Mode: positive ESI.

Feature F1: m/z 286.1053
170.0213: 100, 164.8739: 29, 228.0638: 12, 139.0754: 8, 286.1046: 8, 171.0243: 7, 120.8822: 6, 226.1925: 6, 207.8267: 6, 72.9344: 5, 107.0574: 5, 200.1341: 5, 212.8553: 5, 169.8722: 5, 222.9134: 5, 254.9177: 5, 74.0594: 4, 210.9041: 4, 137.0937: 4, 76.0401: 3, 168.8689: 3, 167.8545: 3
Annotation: Tentative composition C14H17NNaO4+. Estimated probability 0.54.
Assigned peaks: 139.0754 = C8H11O2+ (C6H6NNaO2 lost); 170.0213 = C8H5NNaO2+ (C6H12O2 lost); 228.0638 = C11H11NNaO3+ (C3H6O lost); 286.1046 = C14H17NNaO4+ precursor

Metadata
Sample origin: Homo sapiens
Acquired on: 6545 Q-TOF LC/MS
Dose: 40 uL injection
Project: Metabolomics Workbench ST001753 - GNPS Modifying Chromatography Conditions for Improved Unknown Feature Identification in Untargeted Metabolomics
Tags: GNPS
